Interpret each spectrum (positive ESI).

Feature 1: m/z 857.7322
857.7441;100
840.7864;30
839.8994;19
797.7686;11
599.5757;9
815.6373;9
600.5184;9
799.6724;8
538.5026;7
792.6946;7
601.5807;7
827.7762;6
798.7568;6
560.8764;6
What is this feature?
Ion formula probably C53H97N2O6+. Another ion of the same compound would help confirm this. Elutes at 26.2 min.

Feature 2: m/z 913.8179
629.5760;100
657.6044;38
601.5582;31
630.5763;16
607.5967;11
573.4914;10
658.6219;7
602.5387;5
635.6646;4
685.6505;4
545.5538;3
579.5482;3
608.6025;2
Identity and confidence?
Ion formula C57H110NaO6+; adduct and structure open. A better scan would help confirm this. Elutes at 30.1 min.

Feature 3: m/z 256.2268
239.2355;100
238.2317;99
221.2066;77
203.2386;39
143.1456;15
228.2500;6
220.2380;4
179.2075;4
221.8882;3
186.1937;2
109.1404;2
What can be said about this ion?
Ion formula probably C15H30NO2+. Much of the strong signal is not assigned to this ion. Elutes at 10.4 min.

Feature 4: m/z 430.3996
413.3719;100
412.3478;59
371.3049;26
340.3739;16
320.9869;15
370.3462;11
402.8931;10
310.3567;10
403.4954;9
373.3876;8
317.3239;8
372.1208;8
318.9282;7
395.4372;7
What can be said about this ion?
Ion formula probably C24H52N3O3+. Elutes at 9.1 min.

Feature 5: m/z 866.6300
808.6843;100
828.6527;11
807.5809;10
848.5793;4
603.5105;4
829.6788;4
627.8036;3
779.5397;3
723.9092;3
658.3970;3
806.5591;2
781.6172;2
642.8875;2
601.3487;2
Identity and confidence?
Ion formula probably C46H90NO11S+. What was isolated is the M+2 isotope of that ion. Elutes at 17.5 min.

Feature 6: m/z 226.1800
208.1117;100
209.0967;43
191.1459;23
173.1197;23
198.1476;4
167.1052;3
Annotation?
Ion formula C13H24NO2+; adduct and structure open. A better scan would help confirm this. Much of the strong signal is not assigned to this ion. Elutes at 10.5 min.

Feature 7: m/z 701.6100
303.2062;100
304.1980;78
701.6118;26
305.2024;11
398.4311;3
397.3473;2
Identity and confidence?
Ion formula probably C47H80NaO2+. What was isolated is the M+2 isotope of that ion. Elutes at 29.0 min.

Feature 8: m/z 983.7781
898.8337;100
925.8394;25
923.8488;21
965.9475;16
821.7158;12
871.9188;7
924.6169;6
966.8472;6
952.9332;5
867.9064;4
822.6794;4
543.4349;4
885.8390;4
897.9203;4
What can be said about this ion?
Ion formula probably C63H103N2O6+. Another ion of the same compound would help confirm this. Elutes at 26.2 min.

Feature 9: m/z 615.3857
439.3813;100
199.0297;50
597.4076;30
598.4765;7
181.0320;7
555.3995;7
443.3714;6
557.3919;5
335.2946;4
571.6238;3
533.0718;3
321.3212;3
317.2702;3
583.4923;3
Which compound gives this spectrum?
Ion formula probably C34H56NaO8+. Another ion of the same compound would help confirm this. Elutes at 9.6 min.

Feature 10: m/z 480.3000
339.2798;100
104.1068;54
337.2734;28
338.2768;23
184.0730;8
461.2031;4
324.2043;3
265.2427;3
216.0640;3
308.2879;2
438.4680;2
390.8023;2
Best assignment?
Ion formula probably C23H45NO7P+. What was isolated is the M+2 isotope of that ion. Elutes at 7.1 min.

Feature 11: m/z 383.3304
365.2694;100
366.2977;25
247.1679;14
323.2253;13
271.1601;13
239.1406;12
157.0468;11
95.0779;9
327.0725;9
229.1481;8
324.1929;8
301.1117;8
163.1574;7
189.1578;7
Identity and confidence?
Unassigned. Elutes at 10.1 min.

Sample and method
Species: Homo sapiens
Acquired on: LTQ Velos ETD
Run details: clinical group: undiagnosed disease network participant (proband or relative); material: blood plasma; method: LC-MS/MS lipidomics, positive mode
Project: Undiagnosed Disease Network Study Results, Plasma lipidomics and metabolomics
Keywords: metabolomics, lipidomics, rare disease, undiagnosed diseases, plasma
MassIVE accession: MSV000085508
